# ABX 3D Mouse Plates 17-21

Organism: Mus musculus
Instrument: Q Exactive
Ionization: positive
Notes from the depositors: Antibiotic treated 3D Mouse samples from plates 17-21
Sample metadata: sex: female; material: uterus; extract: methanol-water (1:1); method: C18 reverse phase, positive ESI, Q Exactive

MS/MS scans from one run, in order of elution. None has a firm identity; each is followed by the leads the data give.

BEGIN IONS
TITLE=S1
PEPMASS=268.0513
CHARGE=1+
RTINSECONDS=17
74.9449 2
134.0325 3
136.0616 22
164.9882 100 C5H6KN2S+
180.9831 83 C5H6KN2OS+
181.9827 3
194.0153 21 C6H9KN3S+
196.8780 4
203.9592 3
208.0299 26 C7H11KN3S+
208.9781 10 C6H6KN2O2S+ from *C(Cc1cnc([S-])[nH]1)C(=O)O
222.0008 14
224.0618 14 C8H15KN3S+
240.0113 5
268.0510 83 precursor
END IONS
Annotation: [M+K]+ of C9H15N3O2S, probably Ergothioneine, C[N+](C)(C)C(Cc1cnc([S-])[nH]1)C(=O)O. Likely class: Carboxylic acids and derivatives. This ion alone may not settle the call. Estimated probability 0.72.

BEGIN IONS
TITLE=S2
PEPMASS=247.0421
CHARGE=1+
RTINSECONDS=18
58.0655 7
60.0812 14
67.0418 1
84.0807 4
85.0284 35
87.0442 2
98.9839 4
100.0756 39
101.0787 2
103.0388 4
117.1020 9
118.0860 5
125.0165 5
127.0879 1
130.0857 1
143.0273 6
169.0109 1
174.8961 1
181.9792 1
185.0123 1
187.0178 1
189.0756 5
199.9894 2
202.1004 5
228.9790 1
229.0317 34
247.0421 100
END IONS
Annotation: Precursor loses H2O to 229.0317. By mass alone: 103.0388 C4H7O3+, 85.0284 C4H5O2+. Often a marker: 85.0284 (the acylcarnitine marker); isomers are possible. Tentative formulas, best first: C5H15N2O5S2+ 0.21.

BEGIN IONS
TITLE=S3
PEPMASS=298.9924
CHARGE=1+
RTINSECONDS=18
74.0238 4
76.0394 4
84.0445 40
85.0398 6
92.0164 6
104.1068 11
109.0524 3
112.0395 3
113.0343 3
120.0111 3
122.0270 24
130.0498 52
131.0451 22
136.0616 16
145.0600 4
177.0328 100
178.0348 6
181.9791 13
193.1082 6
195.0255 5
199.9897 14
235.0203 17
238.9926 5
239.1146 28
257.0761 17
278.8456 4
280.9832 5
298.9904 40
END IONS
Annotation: By mass alone: 85.0398 C3H5N2O+, 84.0445 C4H6NO+. Often a marker: 84.0445 (glutamate or glutamine fragment); isomers are possible.

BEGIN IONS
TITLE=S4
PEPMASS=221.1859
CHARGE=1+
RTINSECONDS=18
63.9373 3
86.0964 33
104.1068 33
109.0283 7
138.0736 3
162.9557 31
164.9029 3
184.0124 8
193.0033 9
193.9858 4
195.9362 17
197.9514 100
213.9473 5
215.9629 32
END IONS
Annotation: By mass alone: 104.1068 C5H14NO+, 86.0964 C5H12N+. Often a marker: 104.1068 (choline), 86.0964 (leucine or isoleucine immonium); isomers are possible.

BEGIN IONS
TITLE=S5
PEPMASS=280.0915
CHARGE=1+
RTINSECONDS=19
65.0670 2
86.0965 18 C5H12N+
104.1069 80 C5H14NO+ choline
119.0103 16
120.9662 22
162.1123 2
163.9686 4
174.1021 2
181.9791 35
199.9899 25
221.0185 100 C5H11NaO6P+ from *CCOP(=O)([O-])OCC(O)CO
234.9974 3
267.8800 2
280.0915 38 precursor
END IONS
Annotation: [M+Na]+ of C8H20NO6P, probably Glycero-3-phosphocholine, C[N+](C)(C)CCOP(=O)([O-])OCC(O)CO. Likely class: Glycerophospholipids. Estimated probability 0.86.
Ranked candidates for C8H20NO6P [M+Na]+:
Glycero-3-phosphocholine, C[N+](C)(C)CCOP(=O)([O-])OCC(O)CO 0.86
beta-glycerylphosphocholine, C[N+](C)(C)CCOP(=O)([O-])OC(CO)CO 0.03
none of these 0.11

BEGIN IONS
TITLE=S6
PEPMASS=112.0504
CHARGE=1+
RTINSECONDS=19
55.0546 1
69.0449 4 C3H5N2+
70.0289 14 C3H4NO+
70.0653 2
70.9420 1
71.9295 1
84.0808 4
94.0399 2 C4H4N3+
95.0238 14 C4H3N2O+
95.0601 1
96.0078 9
112.0504 100 precursor
END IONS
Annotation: [M+H]+ of C4H5N3O, probably Cytosine, N=c1ccnc(O)[nH]1. Likely class: Diazines. Estimated probability 0.73.
Ranked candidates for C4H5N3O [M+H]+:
Cytosine, N=c1ccnc(O)[nH]1 0.73
Isocytosine, Nc1nc(=O)cc[nH]1 0.04
none of these 0.23

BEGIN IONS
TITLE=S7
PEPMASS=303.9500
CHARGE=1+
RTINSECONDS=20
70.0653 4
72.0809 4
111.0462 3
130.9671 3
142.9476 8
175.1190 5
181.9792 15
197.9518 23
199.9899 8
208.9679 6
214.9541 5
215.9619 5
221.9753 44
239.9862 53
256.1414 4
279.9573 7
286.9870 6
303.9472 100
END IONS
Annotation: Likely inorganic or metal-containing ion. Estimated probability 0.80.

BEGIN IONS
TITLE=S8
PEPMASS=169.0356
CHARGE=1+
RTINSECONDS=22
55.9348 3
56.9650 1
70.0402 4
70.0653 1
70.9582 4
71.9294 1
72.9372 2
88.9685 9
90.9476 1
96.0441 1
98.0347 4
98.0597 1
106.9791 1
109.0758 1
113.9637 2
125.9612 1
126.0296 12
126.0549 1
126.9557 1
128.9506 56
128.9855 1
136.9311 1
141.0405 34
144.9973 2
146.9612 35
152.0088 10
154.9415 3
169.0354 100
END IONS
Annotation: [M+H]+ of C5H4N4O3, probably Uric acid, O=c1[nH]c(=O)c2[nH]c(O)nc2[nH]1.

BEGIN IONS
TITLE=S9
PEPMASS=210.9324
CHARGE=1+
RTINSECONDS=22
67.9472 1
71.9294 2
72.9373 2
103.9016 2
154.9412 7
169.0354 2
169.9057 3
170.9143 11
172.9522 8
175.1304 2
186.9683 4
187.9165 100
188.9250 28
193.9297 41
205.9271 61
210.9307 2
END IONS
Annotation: Likely inorganic or metal-containing ion. Estimated probability 0.80.

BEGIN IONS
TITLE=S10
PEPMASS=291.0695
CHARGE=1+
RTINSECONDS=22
58.0657 7 C3H8N+
70.0652 11 C4H8N+
102.0913 24
121.0284 9 C7H5O2+
123.0425 4
132.0764 8 C4H10N3O2+
159.0278 100 C5H4N4NaO+
180.9485 5
198.7941 5
250.8802 9
267.8819 33
268.8909 32
272.9703 7
291.0678 7 precursor
END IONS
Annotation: [M+Na]+ of C10H12N4O5; best candidate, uncertain: Inosine, O=c1nc[nH]c2c1ncn2C1OC(CO)C(O)C1O. Likely class: Purine nucleosides. Estimated probability 0.57.
Ranked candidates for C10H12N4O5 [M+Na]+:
Inosine, O=c1nc[nH]c2c1ncn2C1OC(CO)C(O)C1O 0.57
O=C1N=CN=C2C1C=NN2C1OC(CO)C(O)C1O 0.05
none of these 0.38

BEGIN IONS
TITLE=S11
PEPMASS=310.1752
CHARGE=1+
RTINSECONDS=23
70.0654 85 C4H8N+
98.0600 21 C5H8NO+
116.0704 23 C5H10NO2+
126.0552 21 C6H8NO2+
167.1175 3
195.1123 12 C10H15N2O2+
211.9158 3
213.1232 100 C10H17N2O3+
310.1742 38 precursor
END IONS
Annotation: [M+H]+ of C15H23N3O4; probably Pro-Pro-Pro, O=C(O)C1CCCN1C(=O)C1CCCN1C(=O)C1CCCN1 or a near isomer. Estimated probability 0.79.
Ranked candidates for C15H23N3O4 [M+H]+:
Pro-Pro-Pro, O=C(O)C1CCCN1C(=O)C1CCCN1C(=O)C1CCCN1 0.79
none of these 0.21

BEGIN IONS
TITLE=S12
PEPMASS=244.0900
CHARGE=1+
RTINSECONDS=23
60.0810 6 C3H10N+
70.0653 31 C4H8N+
84.0808 20 C5H10N+
86.0964 6 C5H12N+
98.9840 23
109.0283 5 C6H5O2+
112.0504 100 C4H6N3O+
132.0656 5 C5H10NO3+
136.9311 6
142.0205 4
142.0314 8
147.1128 7 C6H15N2O2+
153.0418 5
154.9413 18
172.9526 37
188.9245 7
226.9623 9
END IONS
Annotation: Tentative composition C7H15N3NaO5+. This ion alone may not settle the call. Estimated probability 0.73.

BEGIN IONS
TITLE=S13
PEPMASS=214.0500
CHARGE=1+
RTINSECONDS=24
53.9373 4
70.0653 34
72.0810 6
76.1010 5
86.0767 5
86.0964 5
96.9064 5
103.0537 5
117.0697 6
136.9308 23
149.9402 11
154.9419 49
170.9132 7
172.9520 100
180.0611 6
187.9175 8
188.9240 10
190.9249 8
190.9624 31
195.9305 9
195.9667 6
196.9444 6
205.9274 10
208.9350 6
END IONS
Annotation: Likely inorganic or metal-containing ion. Estimated probability 0.80.

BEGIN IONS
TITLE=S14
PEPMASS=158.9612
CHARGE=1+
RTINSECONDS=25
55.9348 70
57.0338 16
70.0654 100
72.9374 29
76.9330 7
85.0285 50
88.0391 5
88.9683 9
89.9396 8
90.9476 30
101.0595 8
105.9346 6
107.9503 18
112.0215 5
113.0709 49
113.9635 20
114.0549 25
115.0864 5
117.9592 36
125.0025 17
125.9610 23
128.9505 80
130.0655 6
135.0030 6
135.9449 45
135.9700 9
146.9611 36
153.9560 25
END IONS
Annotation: Likely inorganic or metal-containing ion. Estimated probability 0.80.

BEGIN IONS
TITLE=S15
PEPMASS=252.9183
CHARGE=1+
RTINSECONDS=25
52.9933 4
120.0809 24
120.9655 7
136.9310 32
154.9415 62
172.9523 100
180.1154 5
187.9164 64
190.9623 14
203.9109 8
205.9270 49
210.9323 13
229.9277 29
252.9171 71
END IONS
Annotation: Likely inorganic or metal-containing ion. Estimated probability 0.80.

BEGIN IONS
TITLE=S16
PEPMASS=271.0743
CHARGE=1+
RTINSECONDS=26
51.9590 1
70.0653 4
70.9011 2
71.0548 2
134.0598 19 C8H8NO+
136.9308 2
139.0499 16 C6H7N2O2+
140.0339 2
149.0714 7 C8H9N2O+
150.0549 19 C8H8NO2+
152.0705 100 C8H10NO2+
154.9415 8
163.0869 4
172.9521 10
175.0865 7 C10H11N2O+
176.0942 24 C10H12N2O+•
190.9618 2
219.0763 15 C11H11N2O3+
220.0826 3
225.0872 2
227.0844 18 C10H15N2O2S+
237.0868 8 C11H13N2O4+
252.9180 16
255.2948 2
271.0743 42 precursor
END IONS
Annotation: [M+H]+ of C11H14N2O4S; best candidate, uncertain: Cc1ncc(CO)c(C2NC(C(=O)O)CS2)c1O. Estimated probability 0.53.
Ranked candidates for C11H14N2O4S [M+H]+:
Cc1ncc(CO)c(C2NC(C(=O)O)CS2)c1O 0.53
Cc1ncc(CO)c(C=NC(CS)C(=O)O)c1O (in silico) 0.07
none of these 0.40

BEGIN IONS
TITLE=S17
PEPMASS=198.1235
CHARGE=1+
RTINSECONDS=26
60.0810 39 C3H10N+
62.9136 6
66.0946 5
72.0809 30 C4H10N+
74.0967 29 C4H12N+
84.0806 8 C5H10N+
85.9494 6
95.0602 100 C5H7N2+
100.1119 59 C6H14N+
154.1338 65 C8H16N3+
174.9705 8
174.9851 11
179.9907 10
188.9243 8
192.9191 7
198.1245 11 precursor
END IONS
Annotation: [M+H]+ of C9H15N3O2; best candidate, uncertain: Hercynine, C[N+](C)(C)C(Cc1cnc[nH]1)C(=O)[O-]. Likely class: Carboxylic acids and derivatives. Estimated probability 0.65.
Ranked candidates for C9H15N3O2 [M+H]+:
Hercynine, C[N+](C)(C)C(Cc1cnc[nH]1)C(=O)[O-] 0.65
none of these 0.35

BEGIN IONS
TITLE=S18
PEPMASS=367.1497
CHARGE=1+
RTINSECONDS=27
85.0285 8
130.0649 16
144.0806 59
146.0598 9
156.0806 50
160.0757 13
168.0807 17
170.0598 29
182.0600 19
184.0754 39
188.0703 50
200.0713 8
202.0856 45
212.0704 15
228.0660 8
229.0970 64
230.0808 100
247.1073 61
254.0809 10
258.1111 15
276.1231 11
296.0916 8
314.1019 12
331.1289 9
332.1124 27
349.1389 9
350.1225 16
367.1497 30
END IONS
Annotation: Precursor loses NH3 to 350.1225, H2O + NH3 to 332.1124. Tentative formulas, best first: C17H23N2O7+ 0.93. If right, neutral C17H22N2O7, [M+H]+. If C17H23N2O7+: fragments: 350.1225 C17H20NO7+, 349.1389 C17H21N2O6+, 332.1124 C17H18NO6+, 331.1289 C17H19N2O5+, 314.1019 C17H16NO5+, 296.0916 C17H14NO4+, 276.1231 C15H18NO4+, 254.0809 C15H12NO3+, 247.1073 C13H15N2O3+, 230.0808 C13H12NO3+, 229.0970 C13H13N2O2+, 202.0856 C12H12NO2+, 200.0713 C12H10NO2+, 188.0703 C11H10NO2+, 184.0754 C12H10NO+, 182.0600 C12H8NO+, 170.0598 C11H8NO+, 168.0807 C12H10N+, 160.0757 C10H10NO+, 156.0806 C11H10N+, 146.0598 C9H8NO+, 144.0806 C10H10N+, 130.0649 C9H8N+, 85.0285 C4H5O2+.

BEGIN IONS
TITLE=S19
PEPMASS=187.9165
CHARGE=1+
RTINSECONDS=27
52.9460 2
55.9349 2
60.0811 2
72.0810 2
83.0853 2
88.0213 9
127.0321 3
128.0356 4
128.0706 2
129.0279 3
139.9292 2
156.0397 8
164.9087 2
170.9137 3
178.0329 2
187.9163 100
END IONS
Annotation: Likely inorganic or metal-containing ion. A better scan would help confirm this. Estimated probability 0.78.
